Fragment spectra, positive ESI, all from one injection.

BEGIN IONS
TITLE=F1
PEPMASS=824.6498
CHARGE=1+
184.015 100 C7H7NO3P+
764.590 15
765.596 17
END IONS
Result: C48H91NO7P+; most likely C48H90NO7P as [M+H]+. No structure assigned. This scan alone may not settle the call. Estimated probability 0.75. Observed at 23.0 min.

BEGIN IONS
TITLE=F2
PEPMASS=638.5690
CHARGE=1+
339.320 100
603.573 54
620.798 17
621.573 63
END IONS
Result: Likely inorganic or metal-containing ion. Estimated probability 0.80. Observed at 23.3 min.

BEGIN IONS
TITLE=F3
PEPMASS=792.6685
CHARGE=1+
252.268 13 C17H34N+
264.268 100 C18H34N+
265.272 6
282.279 12 C18H36NO+
614.623 5 C42H80NO+
END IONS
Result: Probably HexCer 42:2;O2, C48H91NO8, as [M+H-H2O]+. Estimated probability 0.82. Observed at 23.4 min.

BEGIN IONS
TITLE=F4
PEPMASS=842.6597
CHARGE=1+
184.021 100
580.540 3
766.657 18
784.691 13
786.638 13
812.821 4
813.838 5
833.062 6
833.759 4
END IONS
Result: Tentative composition C48H93NO8P+. This scan alone may not settle the call. Observed at 23.4 min.

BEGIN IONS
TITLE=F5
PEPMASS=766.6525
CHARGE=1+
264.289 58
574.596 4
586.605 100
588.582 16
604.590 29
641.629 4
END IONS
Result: C46H88NO7+; most likely C46H89NO8 as [M+H-H2O]+. No structure assigned. This scan alone may not settle the call. Estimated probability 0.92. Observed at 23.5 min.

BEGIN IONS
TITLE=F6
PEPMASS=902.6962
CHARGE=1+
184.032 100
592.561 10
719.785 4
841.863 7
842.706 67
843.684 36 C52H94NO5P+•
883.676 6
884.729 7
END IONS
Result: A weak lead: PC O-46:7, C54H96NO7P, [M+H]+. This scan alone may not settle the call. Estimated probability 0.67. Observed at 23.6 min.

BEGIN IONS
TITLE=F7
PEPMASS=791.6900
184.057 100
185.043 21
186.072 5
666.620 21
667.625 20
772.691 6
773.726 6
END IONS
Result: Tentative composition C45H94N2O6P+. What was isolated is the M+2 isotope of that ion. Observed at 23.6 min.

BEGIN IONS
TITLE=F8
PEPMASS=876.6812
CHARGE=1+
184.015 100 C7H7NO3P+
526.319 22
590.455 7 C32H65NO6P+
816.584 12
817.637 7
END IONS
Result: Probably PC O-44:6, C52H94NO7P, as [M+H]+. This scan alone may not settle the call. Estimated probability 0.71. Observed at 23.6 min.

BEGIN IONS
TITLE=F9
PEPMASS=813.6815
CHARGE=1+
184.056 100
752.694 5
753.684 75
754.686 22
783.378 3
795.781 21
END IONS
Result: Tentative composition C47H94N2O6P+. This scan alone may not settle the call. Much of the strong signal is not assigned to this ion. Observed at 23.6 min.

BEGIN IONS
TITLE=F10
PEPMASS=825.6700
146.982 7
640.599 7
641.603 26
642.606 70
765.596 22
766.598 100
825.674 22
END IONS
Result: Tentative composition C46H93N2NaO6P+. What was isolated is the M+2 isotope of that ion. Estimated probability 0.51. Observed at 23.7 min.

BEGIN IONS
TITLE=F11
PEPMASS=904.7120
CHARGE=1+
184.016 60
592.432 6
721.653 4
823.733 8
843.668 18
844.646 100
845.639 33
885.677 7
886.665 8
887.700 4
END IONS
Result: Tentative composition C54H99NO7P+. This scan alone may not settle the call. Observed at 23.8 min.

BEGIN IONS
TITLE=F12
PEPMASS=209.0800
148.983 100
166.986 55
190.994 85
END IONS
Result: The ion is C11H13O4+. This scan alone may not settle the call. Much of the strong signal is not assigned to this ion. Observed at 23.9 min.

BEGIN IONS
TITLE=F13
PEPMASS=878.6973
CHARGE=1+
184.007 100
592.592 4
818.691 21 C51H95O5P+•
819.695 13 C51H96O5P+ (loss of CHNO2)
820.773 4
END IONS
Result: Tentative composition C52H97NO7P+. This scan alone may not settle the call. Estimated probability 0.77. Observed at 23.9 min.

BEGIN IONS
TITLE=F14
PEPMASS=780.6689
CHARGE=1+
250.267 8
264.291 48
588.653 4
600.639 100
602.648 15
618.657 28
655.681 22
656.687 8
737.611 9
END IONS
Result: The ion is C47H90NO7+. This scan alone may not settle the call. Observed at 24.0 min.

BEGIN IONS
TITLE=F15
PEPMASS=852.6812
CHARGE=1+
184.049 100
566.479 4
792.627 17 C47H87NO6P+ (loss of C3H8O)
793.634 12 C47H88NO6P+•
852.680 49 C50H95NO7P+ precursor
END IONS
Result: Probably PC O-42:4, C50H94NO7P, as [M+H]+. This scan alone may not settle the call. Estimated probability 0.77. Observed at 24.0 min.

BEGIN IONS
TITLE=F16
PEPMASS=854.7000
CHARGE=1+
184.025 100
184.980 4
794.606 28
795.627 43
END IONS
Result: Tentative composition C50H97NO7P+. This scan alone may not settle the call. Observed at 24.0 min.

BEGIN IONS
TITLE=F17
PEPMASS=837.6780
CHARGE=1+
146.982 11 C2H5NaO4P+
654.615 100
655.620 8
778.607 44 C44H86NNaO6P+ (loss of C3H9N)
779.614 4
837.682 3 C47H95N2NaO6P+ precursor
END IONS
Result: Probably SM 42:1;O2, C47H95N2O6P, as [M+Na]+. Estimated probability 0.82. Observed at 24.2 min.

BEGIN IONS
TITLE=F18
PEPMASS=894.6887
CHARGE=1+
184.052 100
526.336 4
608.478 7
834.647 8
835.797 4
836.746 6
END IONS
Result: Tentative composition C50H98NNaO8P+. Estimated probability 0.56. Observed at 24.2 min.

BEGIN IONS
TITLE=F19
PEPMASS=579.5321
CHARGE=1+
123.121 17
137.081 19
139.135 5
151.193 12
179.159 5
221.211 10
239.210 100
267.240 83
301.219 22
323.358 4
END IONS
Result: The ion is C37H71O4+. This scan alone may not settle the call. Observed at 24.2 min.

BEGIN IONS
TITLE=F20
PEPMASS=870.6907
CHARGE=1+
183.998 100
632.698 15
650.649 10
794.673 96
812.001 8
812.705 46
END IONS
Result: Tentative composition C50H97NO8P+. This scan alone may not settle the call. Observed at 24.3 min.

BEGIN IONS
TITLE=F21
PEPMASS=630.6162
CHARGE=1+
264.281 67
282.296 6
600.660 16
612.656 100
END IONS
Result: The ion is C42H80NO2+. This scan alone may not settle the call. Much of the strong signal is not assigned to this ion. Observed at 24.4 min.

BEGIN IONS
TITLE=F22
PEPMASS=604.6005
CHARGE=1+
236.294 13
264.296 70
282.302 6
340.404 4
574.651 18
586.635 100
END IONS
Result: Tentative composition C40H78NO2+. This scan alone may not settle the call. Much of the strong signal is not assigned to this ion. Observed at 24.4 min.

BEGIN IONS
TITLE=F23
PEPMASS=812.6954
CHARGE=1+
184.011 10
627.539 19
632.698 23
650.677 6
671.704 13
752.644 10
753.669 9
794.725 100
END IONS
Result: Tentative composition C48H94NO8+. This scan alone may not settle the call. Much of the strong signal is not assigned to this ion. Observed at 24.5 min.

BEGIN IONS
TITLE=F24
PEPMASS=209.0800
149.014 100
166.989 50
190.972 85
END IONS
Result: Tentative composition C11H13O4+. Much of the strong signal is not assigned to this ion. Observed at 24.6 min.

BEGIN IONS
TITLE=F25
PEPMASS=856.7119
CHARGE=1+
184.060 100 C8H10NO4+
796.715 10
797.680 6 C48H94O6P+ (loss of C2H5NO)
END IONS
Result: C50H99NO7P+; most likely C50H98NO7P as [M+H]+. No structure assigned. This scan alone may not settle the call. Estimated probability 0.75. Observed at 24.6 min.

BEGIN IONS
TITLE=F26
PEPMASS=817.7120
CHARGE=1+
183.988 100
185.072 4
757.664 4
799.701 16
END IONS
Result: The ion is C47H98N2O6P+. This scan alone may not settle the call. Observed at 24.6 min.

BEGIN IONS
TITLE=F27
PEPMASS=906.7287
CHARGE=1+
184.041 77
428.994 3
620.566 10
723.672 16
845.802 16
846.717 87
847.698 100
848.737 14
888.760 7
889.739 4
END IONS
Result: Tentative composition C54H101NO7P+. This scan alone may not settle the call. Observed at 24.7 min.

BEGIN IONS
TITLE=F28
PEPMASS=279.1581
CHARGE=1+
149.023 100 C8H5O3+
END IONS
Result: C16H23O4+; most likely C16H22O4 as [M+H]+. No structure assigned. Class: Benzene and substituted derivatives. Estimated probability 0.77. Observed at 24.7 min.
Candidates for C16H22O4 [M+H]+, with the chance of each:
  Dibutyl phthalate, CCCCOC(=O)c1ccccc1C(=O)OCCCC: 27%
  Diisobutyl phthalate, CC(C)COC(=O)c1ccccc1C(=O)OCC(C)C: 6%
  Octyl hydrogen phthalate, CCCCCCCCOC(=O)c1ccccc1C(=O)O: 5%
  none of these: 62%

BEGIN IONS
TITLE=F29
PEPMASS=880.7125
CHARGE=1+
184.039 100 C11H6NO2+
594.578 4
820.743 16
821.783 8
END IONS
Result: A weak lead: PC O-44:4, C52H98NO7P, [M+H]+. This scan alone may not settle the call. Estimated probability 0.66. Observed at 24.7 min.

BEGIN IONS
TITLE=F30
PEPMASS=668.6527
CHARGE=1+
252.268 4 C17H34N+
264.268 35 C18H34N+
265.252 12 C18H33O+
282.279 54 C18H36NO+
300.289 57 C18H38NO2+
318.300 24 C18H40NO3+
368.388 17 C24H50NO+
632.633 20 C42H82NO2+ (loss of 2 H2O)
650.644 100 C42H84NO3+ (loss of H2O)
668.644 4
END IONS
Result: Probably Cer 42:0;O3, C42H85NO4, as [M+H]+. Estimated probability 0.74. Observed at 24.8 min.

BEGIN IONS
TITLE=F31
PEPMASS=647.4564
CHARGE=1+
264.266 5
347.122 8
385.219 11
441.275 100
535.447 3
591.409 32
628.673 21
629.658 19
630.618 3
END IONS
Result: The ion is C42H64O3P+. This scan alone may not settle the call. Observed at 24.8 min.

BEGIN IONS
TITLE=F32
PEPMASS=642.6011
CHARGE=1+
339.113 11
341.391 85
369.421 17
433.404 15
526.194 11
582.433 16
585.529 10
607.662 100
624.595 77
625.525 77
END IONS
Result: Tentative composition C39H80NO5+. Observed at 25.0 min.

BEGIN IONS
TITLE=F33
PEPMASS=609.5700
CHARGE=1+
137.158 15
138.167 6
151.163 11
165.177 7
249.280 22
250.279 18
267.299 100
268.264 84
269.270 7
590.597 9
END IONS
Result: Tentative composition C39H75O4+. What was isolated is the M+2 isotope of that ion. Observed at 25.0 min.

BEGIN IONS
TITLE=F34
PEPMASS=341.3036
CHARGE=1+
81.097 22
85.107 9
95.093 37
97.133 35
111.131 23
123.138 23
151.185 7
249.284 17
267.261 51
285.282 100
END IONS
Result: Tentative composition C21H41O3+. This scan alone may not settle the call. Much of the strong signal is not assigned to this ion. Observed at 25.0 min.

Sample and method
Organism: Homo sapiens
Mass spectrometer: LTQ Velos ETD
Material: blood plasma
Clinical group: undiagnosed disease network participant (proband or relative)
Method: LC-MS/MS lipidomics, positive mode
Dataset: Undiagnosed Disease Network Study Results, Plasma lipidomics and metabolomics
